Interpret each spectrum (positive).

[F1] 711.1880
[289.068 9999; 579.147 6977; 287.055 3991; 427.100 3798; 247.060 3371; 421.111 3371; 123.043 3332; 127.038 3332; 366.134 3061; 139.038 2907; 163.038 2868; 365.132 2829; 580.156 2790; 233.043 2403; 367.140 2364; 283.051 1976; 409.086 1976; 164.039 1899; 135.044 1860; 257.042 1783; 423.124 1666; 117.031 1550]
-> Ion formula probably C35H35O16+. Estimated probability 0.58. Elutes at 2.0 min.
Peak formulas, by exact mass: 123.043 C7H7O2+; 127.038 C6H7O3+; 135.044 C8H7O2+; 139.038 C7H7O3+; 163.038 C9H7O3+; 233.043 C12H9O5+; 247.060 C13H11O5+; 257.042 C14H9O5+; 287.055 C15H11O6+; 289.068 C15H13O6+; 367.140 C18H23O8+; 409.086 C22H17O8+; 421.111 C20H21O10+; 427.100 C22H19O9+; 579.147 C30H27O12+

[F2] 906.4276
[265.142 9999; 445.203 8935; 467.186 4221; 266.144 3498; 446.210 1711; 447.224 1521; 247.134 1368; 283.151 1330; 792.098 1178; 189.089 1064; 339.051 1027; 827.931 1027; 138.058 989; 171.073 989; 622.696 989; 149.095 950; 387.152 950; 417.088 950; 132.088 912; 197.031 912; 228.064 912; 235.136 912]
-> [2M+NH4]+ of C21H32O10; a weak lead is dihydrophaseic acid 4-O-glucoside, CC(C=CC1(O)C2(C)COC1(C)CC(OC1OC(CO)C(O)C(O)C1O)C2)=CC(=O)O or something close to it. Another ion of the same compound would help confirm this. Estimated probability 0.51. Elutes at 2.5 min.
Peak formulas, by exact mass: 149.095 C10H13O+; 189.089 C12H13O2+; 228.064 C13H10NO3+; 265.142 C15H21O4+; 283.151 C15H23O5+; 447.224 C21H35O10+

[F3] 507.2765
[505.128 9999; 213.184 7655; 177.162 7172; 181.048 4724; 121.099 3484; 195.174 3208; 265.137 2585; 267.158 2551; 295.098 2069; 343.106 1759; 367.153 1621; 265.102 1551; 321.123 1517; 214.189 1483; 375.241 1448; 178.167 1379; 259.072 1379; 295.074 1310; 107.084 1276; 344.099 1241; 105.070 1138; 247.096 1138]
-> C24H43O11+; most likely C24H42O11 as [M+H]+. No structure assigned. This scan alone may not settle the call. Estimated probability 0.86. Elutes at 2.8 min.
Peak formulas, by exact mass: 105.070 C8H9+; 107.084 C8H11+; 121.099 C9H13+; 177.162 C13H21+; 181.048 C9H9O4+; 195.174 C13H23O+; 213.184 C13H25O2+; 247.096 C14H15O4+; 259.072 C18H11O2+; 267.158 C15H23O4+; 295.098 C11H19O9+

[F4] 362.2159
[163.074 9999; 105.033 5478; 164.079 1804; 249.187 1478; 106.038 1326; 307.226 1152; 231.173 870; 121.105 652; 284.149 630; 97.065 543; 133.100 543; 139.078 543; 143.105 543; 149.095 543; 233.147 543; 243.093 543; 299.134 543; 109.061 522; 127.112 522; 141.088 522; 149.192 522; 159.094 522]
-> Ion formula probably C17H32NO7+. The call may need more than this one scan. Estimated probability 0.52. Elutes at 3.9 min.
Peak formulas, by exact mass: 97.065 C6H9O+; 105.033 C7H5O+; 127.112 C8H15O+; 133.100 C10H13+; 143.105 C8H15O2+; 149.095 C10H13O+; 163.074 C10H11O2+; 231.173 C16H23O+; 284.149 C14H22NO5+

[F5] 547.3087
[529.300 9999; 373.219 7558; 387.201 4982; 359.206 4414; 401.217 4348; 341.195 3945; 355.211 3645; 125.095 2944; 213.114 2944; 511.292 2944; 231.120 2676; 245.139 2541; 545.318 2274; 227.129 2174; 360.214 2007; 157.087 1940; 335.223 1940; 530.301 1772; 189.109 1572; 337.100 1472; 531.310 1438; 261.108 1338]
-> Ion formula probably C27H47O11+. Estimated probability 0.59. Elutes at 4.7 min.
Peak formulas, by exact mass: 125.095 C8H13O+; 157.087 C8H13O3+; 189.109 C9H17O4+; 231.120 C11H19O5+; 245.139 C12H21O5+; 261.108 C15H17O4+; 335.223 C20H31O4+; 341.195 C18H29O6+; 355.211 C19H31O6+; 359.206 C18H31O7+; 373.219 C19H33O7+; 387.201 C19H31O8+; 401.217 C20H33O8+; 511.292 C27H43O9+; 529.300 C27H45O10+

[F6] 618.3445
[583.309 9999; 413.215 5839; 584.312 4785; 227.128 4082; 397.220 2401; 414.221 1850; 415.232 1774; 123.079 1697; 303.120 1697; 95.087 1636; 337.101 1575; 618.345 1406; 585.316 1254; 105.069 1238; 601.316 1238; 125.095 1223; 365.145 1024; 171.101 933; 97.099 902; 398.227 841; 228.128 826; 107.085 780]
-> Ion formula probably C30H52NO12+. Another ion of the same compound would help confirm this. Estimated probability 0.51. Elutes at 5.1 min.
Peak formulas, by exact mass: 97.099 C7H13+; 105.069 C8H9+; 107.085 C8H11+; 123.079 C8H11O+; 125.095 C8H13O+; 171.101 C9H15O3+; 227.128 C12H19O4+; 303.120 C17H19O5+; 365.145 C15H25O10+; 397.220 C21H33O7+; 413.215 C21H33O8+; 415.232 C21H35O8+; 583.309 C30H47O11+; 601.316 C30H49O12+; 618.345 precursor

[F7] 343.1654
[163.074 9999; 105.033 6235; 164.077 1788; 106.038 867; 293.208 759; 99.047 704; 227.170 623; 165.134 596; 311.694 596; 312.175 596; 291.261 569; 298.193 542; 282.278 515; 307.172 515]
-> Ion formula probably C19H23N2O4+. This scan alone may not settle the call. Estimated probability 0.65. Elutes at 7.6 min.
Peak formulas, by exact mass: 105.033 C7H5O+; 163.074 C10H11O2+

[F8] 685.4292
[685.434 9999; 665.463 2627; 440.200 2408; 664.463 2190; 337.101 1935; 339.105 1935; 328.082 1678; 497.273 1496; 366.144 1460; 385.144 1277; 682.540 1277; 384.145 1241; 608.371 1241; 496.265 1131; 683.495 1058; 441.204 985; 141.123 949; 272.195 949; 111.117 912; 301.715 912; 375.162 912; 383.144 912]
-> Ion formula probably C42H63NaO4P+. Another ion of the same compound would help confirm this. Elutes at 9.0 min.

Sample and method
Species: Homo sapiens
Instrument: maXis
Preparation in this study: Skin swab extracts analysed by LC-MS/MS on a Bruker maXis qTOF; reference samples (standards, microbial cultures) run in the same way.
Material: skin swab
Dataset: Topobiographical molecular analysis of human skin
